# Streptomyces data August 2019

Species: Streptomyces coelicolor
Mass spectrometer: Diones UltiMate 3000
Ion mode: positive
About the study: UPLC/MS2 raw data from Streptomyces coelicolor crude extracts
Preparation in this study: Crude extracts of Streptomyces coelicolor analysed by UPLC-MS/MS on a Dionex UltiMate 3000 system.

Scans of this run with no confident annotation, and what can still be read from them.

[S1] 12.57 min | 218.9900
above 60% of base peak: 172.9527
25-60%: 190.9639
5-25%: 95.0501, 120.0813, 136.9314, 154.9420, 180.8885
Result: Formula: undetermined. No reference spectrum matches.

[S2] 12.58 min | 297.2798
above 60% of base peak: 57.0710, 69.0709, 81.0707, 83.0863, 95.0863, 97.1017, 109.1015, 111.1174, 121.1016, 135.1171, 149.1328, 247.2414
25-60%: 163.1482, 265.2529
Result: Losses from the precursor: CH4O to 265.2529. A weak lead: FA 18:1 methyl ester, C19H36O2, [M+H]+.

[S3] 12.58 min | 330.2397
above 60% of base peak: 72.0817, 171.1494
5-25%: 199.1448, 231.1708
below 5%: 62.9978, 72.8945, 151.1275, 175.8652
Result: Likely formula C16H31N3O4 ([M+H]+, ion C16H32N3O4+).
Possible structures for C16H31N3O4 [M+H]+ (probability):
  Val-Val-Leu, CC(C)CC(NC(=O)C(NC(=O)C(N)C(C)C)C(C)C)C(=O)O 0.29
  Val-Val-Ile, CCC(C)C(NC(=O)C(NC(=O)C(N)C(C)C)C(C)C)C(=O)O 0.18
  none of these 0.53

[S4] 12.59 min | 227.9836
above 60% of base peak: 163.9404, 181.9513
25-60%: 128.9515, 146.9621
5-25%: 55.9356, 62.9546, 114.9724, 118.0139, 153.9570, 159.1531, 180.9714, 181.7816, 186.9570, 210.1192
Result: Reads as inorganic or metal-containing ion.

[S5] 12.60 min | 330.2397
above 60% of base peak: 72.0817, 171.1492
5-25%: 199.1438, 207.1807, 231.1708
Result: Composition C16H32N3O4+; not identified further. This scan alone may not settle the call.

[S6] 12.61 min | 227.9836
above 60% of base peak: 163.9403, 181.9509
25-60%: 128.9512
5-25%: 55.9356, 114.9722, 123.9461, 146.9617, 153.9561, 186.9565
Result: Reads as inorganic or metal-containing ion.

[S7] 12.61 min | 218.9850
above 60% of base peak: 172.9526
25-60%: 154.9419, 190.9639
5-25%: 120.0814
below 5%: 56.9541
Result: Reads as inorganic or metal-containing ion.

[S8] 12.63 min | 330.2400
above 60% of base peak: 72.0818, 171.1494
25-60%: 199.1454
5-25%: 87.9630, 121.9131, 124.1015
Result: Likely formula C16H31N3O4 ([M+H]+, ion C16H32N3O4+). This scan alone may not settle the call.
